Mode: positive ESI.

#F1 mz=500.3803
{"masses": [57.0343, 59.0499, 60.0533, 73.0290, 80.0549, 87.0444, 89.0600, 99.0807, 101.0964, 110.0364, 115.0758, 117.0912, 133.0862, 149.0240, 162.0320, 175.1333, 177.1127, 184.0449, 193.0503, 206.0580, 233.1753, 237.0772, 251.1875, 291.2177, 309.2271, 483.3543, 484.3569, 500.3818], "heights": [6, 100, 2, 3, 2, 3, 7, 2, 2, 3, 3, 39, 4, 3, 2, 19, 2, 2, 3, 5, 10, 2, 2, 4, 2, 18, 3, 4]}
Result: Tentatively PPG (8), CC(O)COC(C)COC(C)COC(C)COC(C)COC(C)COC(C)COC(C)CO (C24H50O9, [M+NH4]+). RT = 712 s Energy setting: 30.
Chance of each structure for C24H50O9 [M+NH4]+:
- 70% PPG (8), CC(O)COC(C)COC(C)COC(C)COC(C)COC(C)COC(C)COC(C)CO
- 6% CC(O)COC(C)COC(C)COC(C)COCC(C)OCC(C)OCC(C)OCC(C)O
- 24% other
Fragment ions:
- 500.3818 C24H54NO9+ precursor
- 483.3543 C24H51O9+
- 233.1753 C12H25O4+
- 175.1333 C9H19O3+
- 133.0862 C6H13O3+
- 117.0912 C6H13O2+
- 89.0600 C4H9O2+
- 59.0499 C3H7O+
- 57.0343 C3H5O+

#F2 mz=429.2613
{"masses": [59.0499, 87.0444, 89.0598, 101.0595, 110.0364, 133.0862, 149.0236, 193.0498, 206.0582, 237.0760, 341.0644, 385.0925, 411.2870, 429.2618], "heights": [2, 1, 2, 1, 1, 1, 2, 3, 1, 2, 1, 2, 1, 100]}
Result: Best ion formula, uncertain: C24H38NaO5+. Class: Steroids and steroid derivatives. Another ion of the same compound would help confirm this. RT = 708 s Energy setting: 30.
Fragment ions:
- 429.2618 C24H38NaO5+ precursor
- 237.0760 C12H13O5+
- 206.0582 C11H10O4+•
- 193.0498 C10H9O4+
- 149.0236 C8H5O3+
- 110.0364 C6H6O2+•
- 101.0595 C5H9O2+
- 87.0444 C4H7O2+
- 59.0499 C3H7O+

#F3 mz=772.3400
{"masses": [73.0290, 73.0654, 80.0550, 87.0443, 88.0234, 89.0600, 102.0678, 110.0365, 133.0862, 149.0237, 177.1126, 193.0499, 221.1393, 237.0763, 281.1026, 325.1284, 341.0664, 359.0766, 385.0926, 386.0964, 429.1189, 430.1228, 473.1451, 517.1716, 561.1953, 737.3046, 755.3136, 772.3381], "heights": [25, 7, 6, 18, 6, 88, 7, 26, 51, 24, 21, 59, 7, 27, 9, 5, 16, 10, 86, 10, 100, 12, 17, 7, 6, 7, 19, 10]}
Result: Likely formula C36H50O17 ([M+NH4]+, ion C36H54NO17+). RT = 704 s Energy setting: 30.
Fragment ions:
- 772.3381 C36H54NO17+ precursor
- 755.3136 C36H51O17+
- 737.3046 C36H49O16+
- 385.0926 C20H17O8+
- 359.0766 C18H15O8+
- 341.0664 C18H13O7+
- 325.1284 C16H21O7+
- 281.1026 C14H17O6+
- 237.0763 C12H13O5+
- 221.1393 C10H21O5+
- 193.0499 C10H9O4+
- 177.1126 C8H17O4+
- 149.0237 C8H5O3+
- 133.0862 C6H13O3+
- 110.0365 C6H6O2+•
- 89.0600 C4H9O2+
- 87.0443 C4H7O2+
- 73.0654 C4H9O+
- 73.0290 C3H5O2+

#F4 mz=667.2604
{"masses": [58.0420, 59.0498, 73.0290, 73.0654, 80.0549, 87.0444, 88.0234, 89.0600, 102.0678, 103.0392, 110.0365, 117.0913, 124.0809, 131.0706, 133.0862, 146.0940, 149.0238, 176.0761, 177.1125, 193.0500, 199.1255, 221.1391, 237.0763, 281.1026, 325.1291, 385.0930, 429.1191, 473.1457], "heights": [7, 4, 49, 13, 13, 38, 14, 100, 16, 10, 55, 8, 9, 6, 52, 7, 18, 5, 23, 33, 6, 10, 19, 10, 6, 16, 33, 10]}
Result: Best ion formula, uncertain: C32H43O15+. The spectrum may be mixed. RT = 703 s Energy setting: 30.
Fragment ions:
- 473.1457 C24H25O10+
- 429.1191 C22H21O9+
- 385.0930 C20H17O8+
- 325.1291 C16H21O7+
- 281.1026 C14H17O6+
- 237.0763 C12H13O5+
- 221.1391 C10H21O5+
- 193.0500 C10H9O4+
- 177.1125 C8H17O4+
- 149.0238 C8H5O3+
- 133.0862 C6H13O3+
- 131.0706 C6H11O3+
- 117.0913 C6H13O2+
- 110.0365 C6H6O2+•
- 103.0392 C4H7O3+
- 89.0600 C4H9O2+
- 87.0444 C4H7O2+
- 73.0654 C4H9O+
- 73.0290 C3H5O2+
- 59.0498 C3H7O+

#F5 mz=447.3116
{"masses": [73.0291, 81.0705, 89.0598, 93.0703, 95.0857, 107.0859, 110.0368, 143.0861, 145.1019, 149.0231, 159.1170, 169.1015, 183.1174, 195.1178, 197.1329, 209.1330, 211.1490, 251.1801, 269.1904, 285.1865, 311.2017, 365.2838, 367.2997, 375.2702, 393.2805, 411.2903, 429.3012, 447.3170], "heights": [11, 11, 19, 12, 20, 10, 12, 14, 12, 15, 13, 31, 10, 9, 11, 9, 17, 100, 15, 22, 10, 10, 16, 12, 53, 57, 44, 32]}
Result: Best ion formula, uncertain: C27H43O5+. RT = 705 s Energy setting: 30.
Fragment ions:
- 429.3012 C27H41O4+
- 411.2903 C27H39O3+
- 393.2805 C27H37O2+
- 375.2702 C27H35O+
- 367.2997 C26H39O+
- 365.2838 C26H37O+
- 269.1904 C19H25O+
- 211.1490 C16H19+
- 209.1330 C16H17+
- 197.1329 C15H17+
- 195.1178 C15H15+
- 183.1174 C14H15+
- 169.1015 C13H13+
- 159.1170 C12H15+
- 149.0231 C8H5O3+
- 145.1019 C11H13+
- 143.0861 C11H11+
- 110.0368 C6H6O2+•
- 107.0859 C8H11+
- 95.0857 C7H11+
- 93.0703 C7H9+
- 81.0705 C6H9+
- 73.0291 C3H5O2+

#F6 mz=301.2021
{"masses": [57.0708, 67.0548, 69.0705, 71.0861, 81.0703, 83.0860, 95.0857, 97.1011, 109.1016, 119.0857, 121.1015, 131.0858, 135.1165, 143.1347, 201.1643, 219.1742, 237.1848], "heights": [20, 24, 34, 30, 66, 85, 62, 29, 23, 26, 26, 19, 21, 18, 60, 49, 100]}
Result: Best ion formula, uncertain: C16H30NO2S+. The selected precursor is its M+1 isotope peak. RT = 705 s Energy setting: 30.

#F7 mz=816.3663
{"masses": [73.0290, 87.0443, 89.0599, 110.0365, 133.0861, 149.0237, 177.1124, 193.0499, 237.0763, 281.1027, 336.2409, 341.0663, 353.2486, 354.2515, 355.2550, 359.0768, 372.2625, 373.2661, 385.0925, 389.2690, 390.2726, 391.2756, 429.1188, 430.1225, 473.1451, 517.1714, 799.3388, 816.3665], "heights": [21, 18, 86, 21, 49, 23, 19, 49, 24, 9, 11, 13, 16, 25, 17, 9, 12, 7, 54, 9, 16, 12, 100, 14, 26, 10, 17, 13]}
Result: Likely formula C38H54O18 ([M+NH4]+, ion C38H58NO18+). RT = 706 s Energy setting: 30.
Fragment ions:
- 816.3665 C38H58NO18+ precursor
- 799.3388 C38H55O18+
- 429.1188 C22H21O9+
- 389.2690 C24H37O4+
- 385.0925 C20H17O8+
- 359.0768 C18H15O8+
- 353.2486 C24H33O2+
- 341.0663 C18H13O7+
- 281.1027 C14H17O6+
- 237.0763 C12H13O5+
- 193.0499 C10H9O4+
- 177.1124 C8H17O4+
- 149.0237 C8H5O3+
- 133.0861 C6H13O3+
- 110.0365 C6H6O2+•
- 89.0599 C4H9O2+
- 87.0443 C4H7O2+
- 73.0290 C3H5O2+

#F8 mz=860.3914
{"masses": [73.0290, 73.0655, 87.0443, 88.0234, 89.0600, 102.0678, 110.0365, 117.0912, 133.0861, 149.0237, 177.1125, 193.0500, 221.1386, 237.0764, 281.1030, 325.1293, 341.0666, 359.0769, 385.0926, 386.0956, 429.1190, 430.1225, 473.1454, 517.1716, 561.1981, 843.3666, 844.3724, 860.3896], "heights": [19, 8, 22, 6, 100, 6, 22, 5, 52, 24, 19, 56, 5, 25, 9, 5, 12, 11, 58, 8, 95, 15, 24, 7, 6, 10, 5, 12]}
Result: Likely formula C40H58O19 ([M+NH4]+, ion C40H62NO19+). RT = 707 s Energy setting: 30.
Fragment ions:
- 860.3896 C40H62NO19+ precursor
- 843.3666 C40H59O19+
- 473.1454 C24H25O10+
- 429.1190 C22H21O9+
- 385.0926 C20H17O8+
- 359.0769 C18H15O8+
- 341.0666 C18H13O7+
- 325.1293 C16H21O7+
- 281.1030 C14H17O6+
- 237.0764 C12H13O5+
- 221.1386 C10H21O5+
- 193.0500 C10H9O4+
- 177.1125 C8H17O4+
- 149.0237 C8H5O3+
- 133.0861 C6H13O3+
- 117.0912 C6H13O2+
- 110.0365 C6H6O2+•
- 89.0600 C4H9O2+
- 87.0443 C4H7O2+
- 73.0655 C4H9O+
- 73.0290 C3H5O2+

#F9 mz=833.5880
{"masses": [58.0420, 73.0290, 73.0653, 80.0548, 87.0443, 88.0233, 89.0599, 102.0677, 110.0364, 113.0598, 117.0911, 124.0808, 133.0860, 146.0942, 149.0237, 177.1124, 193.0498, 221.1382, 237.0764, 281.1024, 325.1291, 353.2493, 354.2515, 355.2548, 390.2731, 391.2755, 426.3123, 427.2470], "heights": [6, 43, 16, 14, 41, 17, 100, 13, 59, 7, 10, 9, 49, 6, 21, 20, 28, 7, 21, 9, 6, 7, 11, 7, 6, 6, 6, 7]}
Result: Low-mass fragments fit 133.0860 C6H13O3+, 117.0911 C6H13O2+, 113.0598 C6H9O2+, 89.0599 C4H9O2+, 87.0443 C4H7O2+, 73.0653 C4H9O+, 73.0290 C3H5O2+. Formula: undetermined. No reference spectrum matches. RT = 708 s Energy setting: 30.

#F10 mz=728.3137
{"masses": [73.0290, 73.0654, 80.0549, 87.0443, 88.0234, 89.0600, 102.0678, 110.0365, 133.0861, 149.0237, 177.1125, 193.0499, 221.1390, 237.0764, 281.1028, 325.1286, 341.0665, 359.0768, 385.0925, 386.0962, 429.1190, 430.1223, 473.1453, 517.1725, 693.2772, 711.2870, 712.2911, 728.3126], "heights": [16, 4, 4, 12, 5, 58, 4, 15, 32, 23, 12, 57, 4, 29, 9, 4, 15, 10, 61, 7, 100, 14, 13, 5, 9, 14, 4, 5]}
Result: Likely formula C34H46O16 ([M+NH4]+, ion C34H50NO16+). RT = 703 s Energy setting: 30.
Chance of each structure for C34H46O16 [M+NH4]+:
- 12% O=C(OCCOCCOCCOCCO)c1ccc(C(=O)OCCOC(=O)c2ccc(C(=O)OCCOCCOCCOCCO)cc2)cc1 (in silico)
- 3% O=C(OCCOCCOCCOCCO)c1cccc(C(=O)OCCOC(=O)c2cccc(C(=O)OCCOCCOCCOCCO)c2)c1 (in silico)
- 85% other
Fragment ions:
- 728.3126 C34H50NO16+ precursor
- 711.2870 C34H47O16+
- 693.2772 C34H45O15+
- 385.0925 C20H17O8+
- 359.0768 C18H15O8+
- 341.0665 C18H13O7+
- 325.1286 C16H21O7+
- 281.1028 C14H17O6+
- 237.0764 C12H13O5+
- 193.0499 C10H9O4+
- 177.1125 C8H17O4+
- 149.0237 C8H5O3+
- 133.0861 C6H13O3+
- 110.0365 C6H6O2+•
- 89.0600 C4H9O2+
- 87.0443 C4H7O2+
- 73.0290 C3H5O2+

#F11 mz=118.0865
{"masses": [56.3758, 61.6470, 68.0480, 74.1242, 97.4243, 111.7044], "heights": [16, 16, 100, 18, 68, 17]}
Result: Best ion formula, uncertain: C5H12NO2+. A better scan would help confirm this. Much of the strong signal is not assigned to this ion. RT = 705 s Energy setting: 30.

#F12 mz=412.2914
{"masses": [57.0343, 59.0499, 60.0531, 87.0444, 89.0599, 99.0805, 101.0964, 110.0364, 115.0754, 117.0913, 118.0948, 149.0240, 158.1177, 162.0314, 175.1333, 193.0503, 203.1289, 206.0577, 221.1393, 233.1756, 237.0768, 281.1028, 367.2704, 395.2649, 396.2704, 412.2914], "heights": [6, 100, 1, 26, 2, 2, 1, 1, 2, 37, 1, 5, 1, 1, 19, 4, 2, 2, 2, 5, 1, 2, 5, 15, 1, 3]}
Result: Best ion formula, uncertain: C19H42NO8+. RT = 710 s Energy setting: 30.
Chance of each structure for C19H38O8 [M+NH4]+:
- 10% CC(COC(C)COC(C)COC(C)COC(C)COC(C)CO)OC=O (in silico)
- 6% CC(O)COC(C)COC(C)COC(C)COC(C)COC(C)COC=O (in silico)
- 84% other
Fragment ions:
- 412.2914 C19H42NO8+ precursor
- 395.2649 C19H39O8+
- 367.2704 C18H39O7+
- 233.1756 C12H25O4+
- 175.1333 C9H19O3+
- 149.0240 C8H5O3+
- 117.0913 C6H13O2+
- 87.0444 C4H7O2+
- 59.0499 C3H7O+
- 57.0343 C3H5O+

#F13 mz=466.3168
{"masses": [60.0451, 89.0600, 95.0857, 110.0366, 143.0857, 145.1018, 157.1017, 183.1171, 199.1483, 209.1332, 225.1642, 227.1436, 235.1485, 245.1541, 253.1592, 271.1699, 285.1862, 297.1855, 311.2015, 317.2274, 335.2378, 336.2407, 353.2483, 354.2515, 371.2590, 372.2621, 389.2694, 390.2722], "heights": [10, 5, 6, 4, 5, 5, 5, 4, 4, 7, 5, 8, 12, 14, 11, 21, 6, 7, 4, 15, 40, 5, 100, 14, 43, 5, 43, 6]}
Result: Likely formula C26H40O6 ([M+NH4]+, ion C26H44NO6+). RT = 707 s Energy setting: 30.
Fragment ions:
- 389.2694 C24H37O4+
- 371.2590 C24H35O3+
- 353.2483 C24H33O2+
- 335.2378 C24H31O+
- 317.2274 C24H29+
- 253.1592 C18H21O+
- 245.1541 C16H21O2+
- 235.1485 C18H19+
- 227.1436 C16H19O+
- 225.1642 C17H21+
- 209.1332 C16H17+
- 199.1483 C15H19+
- 183.1171 C14H15+
- 157.1017 C12H13+
- 145.1018 C11H13+
- 143.0857 C11H11+
- 95.0857 C7H11+

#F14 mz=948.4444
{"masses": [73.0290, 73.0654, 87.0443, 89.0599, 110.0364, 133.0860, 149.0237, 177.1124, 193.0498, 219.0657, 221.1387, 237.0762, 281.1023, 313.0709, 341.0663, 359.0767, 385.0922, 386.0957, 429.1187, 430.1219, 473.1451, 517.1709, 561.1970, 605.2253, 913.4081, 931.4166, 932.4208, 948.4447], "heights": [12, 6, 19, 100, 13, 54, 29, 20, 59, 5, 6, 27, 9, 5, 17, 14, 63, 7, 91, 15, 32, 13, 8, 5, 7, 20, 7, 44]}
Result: Likely formula C44H66O21 ([M+NH4]+, ion C44H70NO21+). RT = 709 s Energy setting: 30.
Fragment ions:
- 948.4447 C44H70NO21+ precursor
- 931.4166 C44H67O21+
- 913.4081 C44H65O20+
- 517.1709 C26H29O11+
- 473.1451 C24H25O10+
- 429.1187 C22H21O9+
- 385.0922 C20H17O8+
- 359.0767 C18H15O8+
- 341.0663 C18H13O7+
- 313.0709 C17H13O6+
- 281.1023 C14H17O6+
- 237.0762 C12H13O5+
- 221.1387 C10H21O5+
- 219.0657 C12H11O4+
- 193.0498 C10H9O4+
- 177.1124 C8H17O4+
- 149.0237 C8H5O3+
- 133.0860 C6H13O3+
- 110.0364 C6H6O2+•
- 89.0599 C4H9O2+
- 87.0443 C4H7O2+
- 73.0654 C4H9O+
- 73.0290 C3H5O2+

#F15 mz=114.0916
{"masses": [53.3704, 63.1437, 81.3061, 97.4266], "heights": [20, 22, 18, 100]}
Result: Best ion formula, uncertain: C6H12NO+. A better scan would help confirm this. Much of the strong signal is not assigned to this ion. RT = 703 s Energy setting: 30.

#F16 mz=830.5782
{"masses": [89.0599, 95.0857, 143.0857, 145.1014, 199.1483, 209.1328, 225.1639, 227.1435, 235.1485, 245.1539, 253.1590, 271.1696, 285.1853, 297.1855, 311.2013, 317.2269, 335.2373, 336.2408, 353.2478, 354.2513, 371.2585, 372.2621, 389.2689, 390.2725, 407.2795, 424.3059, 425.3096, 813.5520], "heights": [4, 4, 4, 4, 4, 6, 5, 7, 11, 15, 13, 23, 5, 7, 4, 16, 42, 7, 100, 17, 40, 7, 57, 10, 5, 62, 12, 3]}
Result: Tentatively 3-alpha-7-beta-12-keto, CC(CCC(=O)O)C1CCC2C3C(O)CC4CC(O)CCC4(C)C3CC(=O)C12C (C24H38O5, [2M+NH4]+). Class: Steroids and steroid derivatives. Another ion of the same compound would help confirm this. RT = 706 s Energy setting: 30.
Fragment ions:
- 424.3059 C24H42NO5+
- 407.2795 C24H39O5+
- 389.2689 C24H37O4+
- 371.2585 C24H35O3+
- 353.2478 C24H33O2+
- 335.2373 C24H31O+
- 317.2269 C24H29+
- 297.1855 C20H25O2+
- 285.1853 C19H25O2+
- 271.1696 C18H23O2+
- 253.1590 C18H21O+
- 245.1539 C16H21O2+
- 235.1485 C18H19+
- 227.1435 C16H19O+
- 225.1639 C17H21+
- 209.1328 C16H17+
- 199.1483 C15H19+
- 145.1014 C11H13+
- 95.0857 C7H11+

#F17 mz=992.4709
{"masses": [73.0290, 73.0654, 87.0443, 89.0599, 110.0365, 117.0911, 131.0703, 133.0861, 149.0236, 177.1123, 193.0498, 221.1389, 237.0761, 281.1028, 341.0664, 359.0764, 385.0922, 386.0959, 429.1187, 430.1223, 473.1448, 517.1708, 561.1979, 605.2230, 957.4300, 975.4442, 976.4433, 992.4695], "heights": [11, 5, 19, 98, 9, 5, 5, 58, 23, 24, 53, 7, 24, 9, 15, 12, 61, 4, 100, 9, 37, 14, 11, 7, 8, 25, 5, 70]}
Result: Likely formula C46H70O22 ([M+NH4]+, ion C46H74NO22+). RT = 709 s Energy setting: 30.
Fragment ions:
- 992.4695 C46H74NO22+ precursor
- 976.4433 C45H70NO22+
- 975.4442 C46H71O22+
- 957.4300 C46H69O21+
- 517.1708 C26H29O11+
- 473.1448 C24H25O10+
- 429.1187 C22H21O9+
- 385.0922 C20H17O8+
- 359.0764 C18H15O8+
- 341.0664 C18H13O7+
- 281.1028 C14H17O6+
- 237.0761 C12H13O5+
- 221.1389 C10H21O5+
- 193.0498 C10H9O4+
- 177.1123 C8H17O4+
- 149.0236 C8H5O3+
- 133.0861 C6H13O3+
- 131.0703 C6H11O3+
- 117.0911 C6H13O2+
- 89.0599 C4H9O2+
- 87.0443 C4H7O2+
- 73.0654 C4H9O+
- 73.0290 C3H5O2+

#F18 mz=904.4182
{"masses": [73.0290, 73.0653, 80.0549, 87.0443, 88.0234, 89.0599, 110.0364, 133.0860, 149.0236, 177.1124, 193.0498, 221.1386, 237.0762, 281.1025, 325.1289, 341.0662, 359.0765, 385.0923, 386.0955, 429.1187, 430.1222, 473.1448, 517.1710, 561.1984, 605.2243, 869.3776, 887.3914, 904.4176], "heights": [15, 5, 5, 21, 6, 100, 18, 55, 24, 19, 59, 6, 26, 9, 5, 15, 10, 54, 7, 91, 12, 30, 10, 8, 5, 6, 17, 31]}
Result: Likely formula C42H62O20 ([M+NH4]+, ion C42H66NO20+). RT = 708 s Energy setting: 30.
Chance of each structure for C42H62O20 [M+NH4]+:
- 6% O=C(OCCOCCOCCOCCOCCOCCO)c1ccc(C(=O)OCCOC(=O)c2ccc(C(=O)OCCOCCOCCOCCOCCOCCO)cc2)cc1 (in silico)
- 4% O=C(OCCOCCOCCOCCOCCOCCO)c1cccc(C(=O)OCCOC(=O)c2cccc(C(=O)OCCOCCOCCOCCOCCOCCO)c2)c1 (in silico)
- 90% other
Fragment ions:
- 904.4176 C42H66NO20+ precursor
- 887.3914 C42H63O20+
- 869.3776 C42H61O19+
- 473.1448 C24H25O10+
- 429.1187 C22H21O9+
- 385.0923 C20H17O8+
- 359.0765 C18H15O8+
- 341.0662 C18H13O7+
- 325.1289 C16H21O7+
- 281.1025 C14H17O6+
- 237.0762 C12H13O5+
- 221.1386 C10H21O5+
- 193.0498 C10H9O4+
- 177.1124 C8H17O4+
- 149.0236 C8H5O3+
- 133.0860 C6H13O3+
- 110.0364 C6H6O2+•
- 89.0599 C4H9O2+
- 87.0443 C4H7O2+
- 73.0653 C4H9O+
- 73.0290 C3H5O2+

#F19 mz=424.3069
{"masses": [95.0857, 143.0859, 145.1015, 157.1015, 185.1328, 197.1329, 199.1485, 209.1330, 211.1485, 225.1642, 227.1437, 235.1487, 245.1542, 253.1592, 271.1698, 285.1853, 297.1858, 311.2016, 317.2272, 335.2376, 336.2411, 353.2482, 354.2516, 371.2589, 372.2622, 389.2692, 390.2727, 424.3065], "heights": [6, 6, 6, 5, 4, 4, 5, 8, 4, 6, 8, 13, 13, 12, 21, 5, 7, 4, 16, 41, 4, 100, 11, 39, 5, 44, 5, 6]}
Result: Tentatively 7-Ketodeoxycholic acid, CC(CCC(=O)O)C1CCC2C3C(=O)CC4CC(O)CCC4(C)C3CC(O)C12C (C24H38O5, [M+NH4]+). RT = 706 s Energy setting: 30.
Chance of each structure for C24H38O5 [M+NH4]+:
- 67% 7-Ketodeoxycholic acid, CC(CCC(=O)O)C1CCC2C3C(=O)CC4CC(O)CCC4(C)C3CC(O)C12C
- 33% other
Fragment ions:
- 424.3065 C24H42NO5+ precursor
- 389.2692 C24H37O4+
- 371.2589 C24H35O3+
- 353.2482 C24H33O2+
- 335.2376 C24H31O+
- 311.2016 C21H27O2+
- 227.1437 C16H19O+
- 225.1642 C17H21+
- 209.1330 C16H17+
- 199.1485 C15H19+
- 197.1329 C15H17+
- 185.1328 C14H17+
- 157.1015 C12H13+
- 145.1015 C11H13+
- 143.0859 C11H11+
- 95.0857 C7H11+

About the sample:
Acquired on: Thermo Scientific Q Exactive Plus
